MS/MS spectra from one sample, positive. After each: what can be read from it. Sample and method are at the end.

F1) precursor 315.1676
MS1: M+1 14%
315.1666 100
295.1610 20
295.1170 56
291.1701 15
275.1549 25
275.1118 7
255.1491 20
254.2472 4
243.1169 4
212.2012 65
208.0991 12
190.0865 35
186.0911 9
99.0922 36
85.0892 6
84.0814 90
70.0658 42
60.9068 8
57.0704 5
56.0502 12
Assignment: Precursor loses HF to 295.1610. Low-mass fragments fit 99.0922 C5H11N2+, 84.0814 C5H10N+, 70.0658 C4H8N+, 57.0704 C4H9+, 56.0502 C3H6N+. Commonly read as 84.0814 (lysine or pipecolate immonium), 70.0658 (proline immonium), though other structures fit. Observed at 59 s.

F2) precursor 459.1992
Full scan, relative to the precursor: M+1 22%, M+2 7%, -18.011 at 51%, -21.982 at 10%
459.1982 100 C23H32NaO8+ precursor
403.2046 46
385.1652 17
327.1202 21 C17H20NaO5+
311.1241 16
287.0899 16 C14H16NaO5+
271.0935 48
255.1207 22 C11H20NaO5+
253.0827 18
216.2416 85
213.0526 28 C11H10NaO3+
199.0375 16 C10H8NaO3+
197.0776 20
181.0840 22 C8H14NaO3+
139.0162 19
137.0577 20 C6H10NaO2+
123.1171 16 C9H15+
123.0423 41 C5H8NaO2+
109.1014 13 C8H13+
105.0705 39 C8H9+
97.0112 16
89.0602 19 C4H9O2+
Assignment: Best ion formula, uncertain: C23H32NaO8+. A better scan would help confirm this. Observed at 86 s.

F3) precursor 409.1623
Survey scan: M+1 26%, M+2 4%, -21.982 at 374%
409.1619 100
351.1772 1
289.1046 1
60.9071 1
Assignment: Best ion formula, uncertain: C22H26NaO6+. Observed at 77 s.

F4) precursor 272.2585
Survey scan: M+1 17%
272.2586 100 C16H34NO2+ precursor
241.2352 1
218.8429 1
187.0997 1
175.0150 1
104.0711 17 C4H10NO2+
97.0113 1
85.1018 1 C6H13+
71.0862 2 C5H11+
62.0606 1 C2H8NO+
58.0659 9 C3H8N+
57.0706 4 C4H9+
56.0502 1 C3H6N+
Assignment: [M+H]+ of C16H33NO2; probably 2-(Dodecyldimethylammonio)acetate, CCCCCCCCCCCC[N+](C)(C)CC(=O)[O-] or a near isomer. Class: Carboxylic acids and derivatives. Observed at 94 s.
Chance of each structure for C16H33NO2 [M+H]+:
- 2-(Dodecyldimethylammonio)acetate, CCCCCCCCCCCC[N+](C)(C)CC(=O)[O-]: 81%
- none of these: 19%

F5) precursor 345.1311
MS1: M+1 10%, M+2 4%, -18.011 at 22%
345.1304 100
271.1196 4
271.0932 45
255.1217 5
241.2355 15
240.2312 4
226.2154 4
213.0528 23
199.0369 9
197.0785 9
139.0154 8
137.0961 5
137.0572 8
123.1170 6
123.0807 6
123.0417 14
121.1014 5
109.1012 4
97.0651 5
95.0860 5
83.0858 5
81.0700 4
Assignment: Low-mass fragments fit 123.1170 C9H15+, 121.1014 C9H13+, 109.1012 C8H13+, 95.0860 C7H11+, 83.0858 C6H11+, 81.0700 C6H9+. Observed at 85 s.

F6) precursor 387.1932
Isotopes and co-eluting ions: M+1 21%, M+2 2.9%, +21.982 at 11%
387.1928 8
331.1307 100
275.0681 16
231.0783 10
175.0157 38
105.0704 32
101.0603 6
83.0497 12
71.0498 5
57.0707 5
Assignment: Precursor loses C4H8 to 331.1307. Candidate ion formulas, none certain: C19H32O6P+ 0.74. If right, neutral C19H31O6P, [M+H]+. Under C19H32O6P+: fragments: 331.1307 C15H24O6P+, 275.0681 C11H16O6P+, 231.0783 C10H16O4P+, 175.0157 C6H8O4P+, 105.0704 C8H9+, 101.0603 C5H9O2+, 83.0497 C5H7O+, 71.0498 C4H7O+, 57.0707 C4H9+. Observed at 101 s.

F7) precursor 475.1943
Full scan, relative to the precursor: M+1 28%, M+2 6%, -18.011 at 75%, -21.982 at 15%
475.1872 100
401.1579 36 C20H26NaO7+ (C3H6O2 lost)
376.2602 56
345.1298 54
327.1216 34 C17H20NaO5+
287.0904 32 C14H16NaO5+
285.1114 34 C15H18NaO4+
271.0932 82
269.0789 29 C14H14NaO4+
255.1216 16 C11H20NaO5+
253.0821 21
227.0685 22 C12H12NaO3+
213.0527 91 C11H10NaO3+
197.0791 18 C8H14NaO4+
139.0163 41
137.0577 18 C6H10NaO2+
123.1173 16 C9H15+
123.0423 38 C5H8NaO2+
100.1128 75
91.0579 73
88.0762 22
73.0476 66
Assignment: Best ion formula, uncertain: C23H32NaO9+. Another ion of the same compound would help confirm this. Observed at 85 s.

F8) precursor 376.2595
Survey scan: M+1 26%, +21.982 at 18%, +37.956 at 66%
376.2598 100 C21H34N3O3+ precursor
358.2494 1 C21H32N3O2+ (H2O lost)
356.1322 1
302.1866 9 C17H24N3O2+ (C4H10O lost)
293.1860 7 C16H25N2O3+ (C5H9N lost)
292.2020 4 C16H26N3O2+ (C5H8O lost)
275.1757 1 C16H23N2O2+
209.1288 3 C11H17N2O2+
97.0654 1 C6H9O+
60.9092 1
57.0706 3 C4H9+
Assignment: [M+H]+ of C21H33N3O3, probably CC(C)(C)C(=O)Nc1cc(NC(=O)C(C)(C)C)cc(NC(=O)C(C)(C)C)c1. Observed at 79 s.
Chance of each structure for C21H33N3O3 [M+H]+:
- CC(C)(C)C(=O)Nc1cc(NC(=O)C(C)(C)C)cc(NC(=O)C(C)(C)C)c1: 76%
- none of these: 24%

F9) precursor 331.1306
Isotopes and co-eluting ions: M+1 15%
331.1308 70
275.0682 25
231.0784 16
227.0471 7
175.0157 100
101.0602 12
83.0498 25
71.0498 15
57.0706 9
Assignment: Precursor loses C4H8 to 275.0682. Candidate ion formulas, none certain: C15H24O6P+ 0.70; C20H20NaO3+ 0.25. If right, neutral C15H23O6P, [M+H]+. Under C15H24O6P+: fragment formulas: 275.0682 C11H16O6P+, 231.0784 C10H16O4P+, 227.0471 C10H12O4P+, 175.0157 C6H8O4P+, 101.0602 C5H9O2+, 83.0498 C5H7O+, 71.0498 C4H7O+, 57.0706 C4H9+. Observed at 89 s.

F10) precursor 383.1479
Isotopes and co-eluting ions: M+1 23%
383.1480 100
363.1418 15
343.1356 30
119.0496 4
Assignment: Best ion formula, uncertain: C20H24NaO6+. Another ion of the same compound would help confirm this. Observed at 88 s.

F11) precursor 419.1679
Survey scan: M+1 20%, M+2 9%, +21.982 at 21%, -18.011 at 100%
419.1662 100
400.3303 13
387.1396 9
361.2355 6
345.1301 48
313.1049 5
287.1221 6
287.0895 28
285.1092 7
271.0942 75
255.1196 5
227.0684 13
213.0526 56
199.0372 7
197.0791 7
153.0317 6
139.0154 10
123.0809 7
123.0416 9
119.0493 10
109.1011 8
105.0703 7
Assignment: Low-mass fragments fit 109.1011 C8H13+, 105.0703 C8H9+. Observed at 84 s.

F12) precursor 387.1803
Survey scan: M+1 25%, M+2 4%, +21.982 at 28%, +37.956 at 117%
105.0704 100 C8H9+
Assignment: Best ion formula, uncertain: C22H27O6+. Observed at 75 s.
Chance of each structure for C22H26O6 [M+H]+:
- Cc1ccc(C2OC3COC(c4ccc(C)cc4)OC3C(C(O)CO)O2)cc1: 39%
- none of these: 61%

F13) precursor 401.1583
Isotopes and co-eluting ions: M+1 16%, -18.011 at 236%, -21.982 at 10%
383.3305 4
359.0280 5
271.0940 5 C14H16NaO4+
201.1118 4
129.0547 5 C6H9O3+
123.0417 8 C5H8NaO2+
119.0856 7 C9H11+
119.0495 100 C8H7O+
111.0443 7 C6H7O2+
105.0703 9 C8H9+
81.0340 5 C5H5O+
Assignment: Best ion formula, uncertain: C20H26NaO7+. A better scan would help confirm this. Observed at 86 s.

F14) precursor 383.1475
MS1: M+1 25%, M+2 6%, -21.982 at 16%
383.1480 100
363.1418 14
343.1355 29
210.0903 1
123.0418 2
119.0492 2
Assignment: Best ion formula, uncertain: C20H24NaO6+. Another ion of the same compound would help confirm this. Observed at 75 s.

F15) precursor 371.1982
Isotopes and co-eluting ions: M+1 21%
371.1992 16 C21H32KO3+ precursor
315.1357 100 C17H24KO3+ (C4H8 lost)
268.2637 31
259.0732 16 C13H16KO3+
231.0783 14 C12H16KO2+
175.0157 39 C8H8KO2+
85.0653 8 C5H9O+
57.0706 5 C4H9+
Assignment: Best ion formula, uncertain: C21H32KO3+. Another ion of the same compound would help confirm this. Observed at 104 s.

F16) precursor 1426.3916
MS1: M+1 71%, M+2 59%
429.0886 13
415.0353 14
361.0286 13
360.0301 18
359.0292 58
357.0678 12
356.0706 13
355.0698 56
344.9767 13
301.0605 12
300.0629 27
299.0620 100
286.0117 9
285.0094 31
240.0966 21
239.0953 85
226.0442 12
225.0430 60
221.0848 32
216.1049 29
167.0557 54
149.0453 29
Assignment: Likely siloxane background ion. Observed at 82 s.

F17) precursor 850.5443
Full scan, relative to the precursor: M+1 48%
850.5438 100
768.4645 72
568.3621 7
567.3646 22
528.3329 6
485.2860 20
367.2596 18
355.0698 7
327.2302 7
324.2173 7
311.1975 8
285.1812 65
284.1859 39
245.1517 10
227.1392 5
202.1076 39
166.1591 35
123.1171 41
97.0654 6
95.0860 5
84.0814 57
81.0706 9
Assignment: Low-mass fragments fit 166.1591 C11H20N+, 123.1171 C9H15+, 97.0654 C6H9O+, 95.0860 C7H11+, 84.0814 C5H10N+, 81.0706 C6H9+. Commonly read as 84.0814 (lysine or pipecolate immonium), though other structures fit. Observed at 96 s.

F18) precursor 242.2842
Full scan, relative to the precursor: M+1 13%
242.2844 100 C16H36N+ precursor
186.2217 2 C12H28N+ (C4H8 lost)
184.2065 1 C12H26N+ (C4H10 lost)
142.1592 3 C9H20N+
86.0971 1 C5H12N+
Assignment: [M]+ of C16H36N; best candidate, uncertain: Tetrabutylammonium, CCCC[N+](CCCC)(CCCC)CCCC. Observed at 85 s.
Chance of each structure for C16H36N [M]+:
- Tetrabutylammonium, CCCC[N+](CCCC)(CCCC)CCCC: 63%
- none of these: 37%

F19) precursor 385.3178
385.3181 100 C20H41N4O3+ precursor
368.2913 23 C20H38N3O3+ (NH3 lost)
345.1403 3
326.2697 12 C19H36NO3+ (CH5N3 lost)
325.2870 3 C19H37N2O2+ (CH4N2O lost)
186.1239 39 C8H16N3O2+
179.0708 7 C10H11O3+
158.0925 4 C6H12N3O2+
144.1021 7 C7H14NO2+
133.0286 3 C8H5O2+
123.1175 2 C9H15+
119.0495 31 C8H7O+
115.0870 4 C5H11N2O+
112.0874 4 C5H10N3+
111.0810 2 C7H11O+
111.0446 3 C6H7O2+
105.0704 5 C8H9+
102.0920 3 C5H12NO+
95.0859 2 C7H11+
81.0705 2 C6H9+
71.0497 3 C4H7O+
70.0658 6 C4H8N+
Assignment: [M+H]+ of C20H40N4O3; probably Ethyl lauroyl arginate, CCCCCCCCCCCC(=O)NC(CCCN=C(N)N)C(=O)OCC or a near isomer. Class: Carboxylic acids and derivatives. The spectrum may be mixed. Observed at 94 s.
Chance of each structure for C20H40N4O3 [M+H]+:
- Ethyl lauroyl arginate, CCCCCCCCCCCC(=O)NC(CCCN=C(N)N)C(=O)OCC: 75%
- none of these: 25%

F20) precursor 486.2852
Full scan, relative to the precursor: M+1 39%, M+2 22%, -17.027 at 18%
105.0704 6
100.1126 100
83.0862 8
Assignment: Candidate ion formulas, none certain: C28H40NO6+ 0.79. Under C28H40NO6+: peaks explained: 105.0704 C8H9+, 83.0862 C6H11+. Observed at 91 s.

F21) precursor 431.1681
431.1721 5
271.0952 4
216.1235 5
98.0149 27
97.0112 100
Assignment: Candidate ion formulas, none certain: C19H31N2O5S2+ 0.11. The spectrum may be mixed. Observed at 84 s.

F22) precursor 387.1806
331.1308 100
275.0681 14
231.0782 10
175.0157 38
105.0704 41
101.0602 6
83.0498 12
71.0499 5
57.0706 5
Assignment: Best ion formula, uncertain: C22H27O6+. A better scan would help confirm this. The spectrum may be mixed. Observed at 99 s.

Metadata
Species: Danio rerio
Instrument: Thermo Q Exactive HF-X Orbitrap
Material: muscle
Time: 4 weeks
Method: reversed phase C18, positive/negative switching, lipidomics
Genotype: tango2 mutant
This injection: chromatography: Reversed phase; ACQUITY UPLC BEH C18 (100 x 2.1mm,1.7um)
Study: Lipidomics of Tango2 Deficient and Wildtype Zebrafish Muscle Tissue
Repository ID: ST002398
